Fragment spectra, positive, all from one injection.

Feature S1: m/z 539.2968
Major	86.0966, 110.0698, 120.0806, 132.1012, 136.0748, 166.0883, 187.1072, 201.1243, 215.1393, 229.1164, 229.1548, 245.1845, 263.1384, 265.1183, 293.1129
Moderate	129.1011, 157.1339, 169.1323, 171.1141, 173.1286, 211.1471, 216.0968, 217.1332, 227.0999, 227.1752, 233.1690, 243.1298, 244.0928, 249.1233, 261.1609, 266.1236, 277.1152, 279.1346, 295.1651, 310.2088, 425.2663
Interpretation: By mass alone: 173.1286 C8H17N2O2+, 157.1339 C8H17N2O+, 120.0806 C8H10N+, 86.0966 C5H12N+. Commonly read as 120.0806 (phenylalanine immonium), 86.0966 (leucine or isoleucine immonium), though other structures fit. No formula scored well. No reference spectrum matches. Retention 3.9 min.

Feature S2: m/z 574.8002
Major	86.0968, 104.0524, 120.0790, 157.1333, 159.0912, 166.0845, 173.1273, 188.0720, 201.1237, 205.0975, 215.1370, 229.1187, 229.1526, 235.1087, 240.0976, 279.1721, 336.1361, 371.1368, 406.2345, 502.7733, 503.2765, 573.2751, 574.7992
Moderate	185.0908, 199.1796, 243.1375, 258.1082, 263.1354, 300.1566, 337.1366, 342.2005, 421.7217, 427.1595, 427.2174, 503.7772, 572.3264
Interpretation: By mass alone: 159.0912 C10H11N2+, 157.1333 C8H17N2O+, 86.0968 C5H12N+. Commonly read as 159.0912 (tryptophan immonium), 86.0968 (leucine or isoleucine immonium), though other structures fit. No formula scored well. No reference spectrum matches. Retention 3.9 min.

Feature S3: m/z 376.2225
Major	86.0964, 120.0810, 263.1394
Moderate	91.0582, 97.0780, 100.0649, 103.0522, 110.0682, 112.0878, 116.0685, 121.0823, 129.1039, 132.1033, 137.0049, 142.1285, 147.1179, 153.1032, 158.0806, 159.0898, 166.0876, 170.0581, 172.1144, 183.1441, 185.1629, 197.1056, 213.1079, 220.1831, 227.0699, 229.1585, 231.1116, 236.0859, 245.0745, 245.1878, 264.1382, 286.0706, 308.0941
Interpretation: Fragments: 264.1382 C18H18NO+, 263.1394 C14H19N2O3+, 231.1116 C13H15N2O2+, 229.1585 C16H21O+, 120.0810 C8H10N+, 86.0964 C5H12N+. Best ion formula, uncertain: C20H30N3O4+. (p = 0.58). Retention 3.9 min.
Ranked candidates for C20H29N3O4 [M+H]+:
0.22 Leu-Phe-Pro, CC(C)CC(N)C(=O)NC(Cc1ccccc1)C(=O)N1CCCC1C(=O)O
0.11 Ile-Phe-Pro, CCC(C)C(N)C(=O)NC(Cc1ccccc1)C(=O)N1CCCC1C(=O)O
0.07 Phe-Leu-Pro, CC(C)CC(NC(=O)C(N)Cc1ccccc1)C(=O)N1CCCC1C(=O)O
0.05 Leu-Pro-Phe, CC(C)CC(N)C(=O)N1CCCC1C(=O)NC(Cc1ccccc1)C(=O)O
0.04 Phe-Ile-Pro, CCC(C)C(NC(=O)C(N)Cc1ccccc1)C(=O)N1CCCC1C(=O)O
0.51 something else

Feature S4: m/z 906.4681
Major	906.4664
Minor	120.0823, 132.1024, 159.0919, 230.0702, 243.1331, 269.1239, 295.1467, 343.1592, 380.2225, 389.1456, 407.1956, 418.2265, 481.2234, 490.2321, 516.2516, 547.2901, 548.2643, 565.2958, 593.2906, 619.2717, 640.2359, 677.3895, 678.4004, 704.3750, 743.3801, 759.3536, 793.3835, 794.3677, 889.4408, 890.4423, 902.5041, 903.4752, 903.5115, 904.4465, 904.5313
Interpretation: Losses from the precursor: NH3 to 889.4408. By mass alone: 159.0919 C10H11N2+. Commonly read as 159.0919 (tryptophan immonium), though other structures fit. No formula scored well. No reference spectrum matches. Retention 3.9 min.

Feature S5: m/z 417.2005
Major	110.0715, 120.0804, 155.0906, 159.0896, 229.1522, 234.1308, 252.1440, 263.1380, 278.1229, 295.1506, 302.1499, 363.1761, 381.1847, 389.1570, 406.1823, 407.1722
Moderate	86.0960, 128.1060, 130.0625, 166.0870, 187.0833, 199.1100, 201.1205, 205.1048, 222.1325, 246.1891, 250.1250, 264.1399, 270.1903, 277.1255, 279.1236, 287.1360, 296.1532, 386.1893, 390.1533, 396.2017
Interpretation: By mass alone: 120.0804 C8H10N+, 110.0715 C5H8N3+, 86.0960 C5H12N+. Commonly read as 120.0804 (phenylalanine immonium), 110.0715 (histidine immonium), 86.0960 (leucine or isoleucine immonium), though other structures fit. No formula scored well. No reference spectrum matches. Retention 3.9 min.

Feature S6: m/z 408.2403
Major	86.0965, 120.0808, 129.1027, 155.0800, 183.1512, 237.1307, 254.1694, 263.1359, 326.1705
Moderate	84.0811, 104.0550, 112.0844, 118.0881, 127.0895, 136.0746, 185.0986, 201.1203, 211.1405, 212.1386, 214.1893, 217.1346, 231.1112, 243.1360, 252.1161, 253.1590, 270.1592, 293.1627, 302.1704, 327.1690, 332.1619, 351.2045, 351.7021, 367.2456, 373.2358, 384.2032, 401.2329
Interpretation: By mass alone: 120.0808 C8H10N+, 86.0965 C5H12N+, 84.0811 C5H10N+. Commonly read as 120.0808 (phenylalanine immonium), 86.0965 (leucine or isoleucine immonium), 84.0811 (lysine or pipecolate immonium), though other structures fit. No formula scored well. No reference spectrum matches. Retention 3.9 min.

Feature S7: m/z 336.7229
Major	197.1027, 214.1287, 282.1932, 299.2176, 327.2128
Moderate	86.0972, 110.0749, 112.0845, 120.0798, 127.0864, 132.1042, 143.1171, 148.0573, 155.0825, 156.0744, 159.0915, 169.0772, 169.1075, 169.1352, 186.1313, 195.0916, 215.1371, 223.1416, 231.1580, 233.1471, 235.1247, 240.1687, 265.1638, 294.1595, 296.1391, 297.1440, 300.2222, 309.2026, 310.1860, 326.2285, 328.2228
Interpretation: By mass alone: 127.0864 C6H11N2O+. No formula scored well. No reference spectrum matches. Retention 3.9 min.

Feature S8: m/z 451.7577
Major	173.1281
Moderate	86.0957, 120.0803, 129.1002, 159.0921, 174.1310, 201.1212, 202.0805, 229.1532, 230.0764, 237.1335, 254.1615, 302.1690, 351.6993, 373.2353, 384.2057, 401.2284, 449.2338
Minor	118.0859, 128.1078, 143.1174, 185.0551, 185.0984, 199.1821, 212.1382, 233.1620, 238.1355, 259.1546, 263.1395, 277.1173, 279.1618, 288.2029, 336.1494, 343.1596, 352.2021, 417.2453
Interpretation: By mass alone: 173.1281 C8H17N2O2+, 120.0803 C8H10N+, 86.0957 C5H12N+. No formula scored well. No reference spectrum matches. Retention 3.9 min.

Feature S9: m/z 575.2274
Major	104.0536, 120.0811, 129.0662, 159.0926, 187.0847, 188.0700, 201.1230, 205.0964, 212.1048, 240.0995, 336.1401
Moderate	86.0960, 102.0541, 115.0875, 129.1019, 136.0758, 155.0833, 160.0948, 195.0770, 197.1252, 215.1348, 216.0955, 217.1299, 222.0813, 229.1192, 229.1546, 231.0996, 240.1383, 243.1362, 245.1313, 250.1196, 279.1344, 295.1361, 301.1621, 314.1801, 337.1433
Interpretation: Fragments: 205.0964 C11H13N2O2+, 201.1230 C9H17N2O3+, 188.0700 C11H10NO2+, 120.0811 C8H10N+. Ion C26H35N6O7S+, likely [M+H]+ of C26H34N6O7S; structure open. (p = 0.93). Retention 3.9 min.
Ranked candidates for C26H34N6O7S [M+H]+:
0.22 CSCCC(NC(=O)C(CCC(N)=O)NC(=O)C1CCC(=O)N1)C(=O)NC(Cc1c[nH]c2ccccc12)C(=O)O (in silico)
0.78 something else

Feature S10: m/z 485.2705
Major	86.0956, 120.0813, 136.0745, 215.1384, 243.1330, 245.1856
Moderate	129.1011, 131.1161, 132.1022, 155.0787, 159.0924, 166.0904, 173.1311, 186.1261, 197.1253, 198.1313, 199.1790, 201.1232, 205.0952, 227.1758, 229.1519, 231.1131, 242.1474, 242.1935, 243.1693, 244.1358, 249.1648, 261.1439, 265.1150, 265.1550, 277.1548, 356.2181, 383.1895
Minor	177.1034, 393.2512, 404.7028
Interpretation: Best ion formula, uncertain: C21H37N6O7+. The call may need more than this one scan. (p = 0.59). Retention 3.9 min.

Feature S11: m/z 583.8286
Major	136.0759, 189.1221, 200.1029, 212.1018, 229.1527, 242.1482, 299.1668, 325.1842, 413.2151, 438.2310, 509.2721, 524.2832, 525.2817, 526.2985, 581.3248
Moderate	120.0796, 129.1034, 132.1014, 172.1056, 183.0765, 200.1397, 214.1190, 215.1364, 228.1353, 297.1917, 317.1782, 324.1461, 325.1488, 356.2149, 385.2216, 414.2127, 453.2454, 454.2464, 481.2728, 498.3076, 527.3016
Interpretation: By mass alone: 136.0759 C8H10NO+, 132.1014 C6H14NO2+. Commonly read as 136.0759 (tyrosine immonium), though other structures fit. No formula scored well. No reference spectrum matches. Retention 4.0 min.

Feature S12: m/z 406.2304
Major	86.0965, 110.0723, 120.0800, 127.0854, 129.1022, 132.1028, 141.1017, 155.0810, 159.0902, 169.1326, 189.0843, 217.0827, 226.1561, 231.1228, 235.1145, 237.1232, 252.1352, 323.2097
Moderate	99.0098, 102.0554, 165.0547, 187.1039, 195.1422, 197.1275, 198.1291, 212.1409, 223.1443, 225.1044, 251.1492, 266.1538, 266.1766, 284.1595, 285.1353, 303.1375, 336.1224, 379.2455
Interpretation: By mass alone: 155.0810 C7H11N2O2+, 141.1017 C7H13N2O+, 129.1022 C6H13N2O+, 120.0800 C8H10N+, 86.0965 C5H12N+. Commonly read as 120.0800 (phenylalanine immonium), 86.0965 (leucine or isoleucine immonium), though other structures fit. No formula scored well. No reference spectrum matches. Retention 4.0 min.

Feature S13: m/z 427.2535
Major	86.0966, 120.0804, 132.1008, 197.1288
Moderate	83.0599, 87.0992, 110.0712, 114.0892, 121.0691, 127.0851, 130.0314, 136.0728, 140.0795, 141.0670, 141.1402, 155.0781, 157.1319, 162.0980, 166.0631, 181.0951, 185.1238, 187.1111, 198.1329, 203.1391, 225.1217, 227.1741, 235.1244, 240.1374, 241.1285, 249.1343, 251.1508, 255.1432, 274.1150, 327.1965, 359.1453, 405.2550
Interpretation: Best ion formula, uncertain: C20H35N4O6+. A better scan would help confirm this. (p = 0.75). Retention 4.0 min.

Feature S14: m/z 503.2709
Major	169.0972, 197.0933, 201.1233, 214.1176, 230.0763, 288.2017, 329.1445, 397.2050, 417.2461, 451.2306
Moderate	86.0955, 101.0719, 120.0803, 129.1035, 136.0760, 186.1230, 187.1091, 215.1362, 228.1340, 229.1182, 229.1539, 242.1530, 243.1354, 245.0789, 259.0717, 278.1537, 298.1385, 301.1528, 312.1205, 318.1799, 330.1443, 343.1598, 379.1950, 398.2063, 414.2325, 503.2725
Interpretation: Best ion formula, uncertain: C22H39N4O9+. The call may need more than this one scan. (p = 0.62). Retention 4.0 min.

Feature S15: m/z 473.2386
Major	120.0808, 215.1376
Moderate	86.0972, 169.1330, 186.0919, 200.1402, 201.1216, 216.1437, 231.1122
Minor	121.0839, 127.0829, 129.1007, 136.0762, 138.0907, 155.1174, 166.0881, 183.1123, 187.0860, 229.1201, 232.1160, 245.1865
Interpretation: Assigned ions: 231.1122 C13H15N2O2+, 120.0808 C8H10N+. Composition C24H33N4O6+; not identified further. Retention 4.0 min.

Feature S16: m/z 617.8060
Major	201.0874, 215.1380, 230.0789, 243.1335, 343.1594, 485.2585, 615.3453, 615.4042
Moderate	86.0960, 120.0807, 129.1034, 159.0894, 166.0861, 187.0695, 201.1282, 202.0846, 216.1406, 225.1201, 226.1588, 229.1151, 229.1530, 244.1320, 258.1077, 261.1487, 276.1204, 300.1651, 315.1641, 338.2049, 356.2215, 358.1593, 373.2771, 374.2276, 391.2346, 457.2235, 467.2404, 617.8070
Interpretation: By mass alone: 166.0861 C9H12NO2+, 120.0807 C8H10N+, 86.0960 C5H12N+. Commonly read as 120.0807 (phenylalanine immonium), 86.0960 (leucine or isoleucine immonium), though other structures fit. No formula scored well. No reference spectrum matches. Retention 4.0 min.

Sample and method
Source: Homo sapiens
MS platform: maXis
Method: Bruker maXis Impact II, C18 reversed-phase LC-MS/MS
Extract: ethyl acetate and methanol
Clinical group: cystic fibrosis
Material: sputum
Dataset: Longitudinal CF Sputum Samples
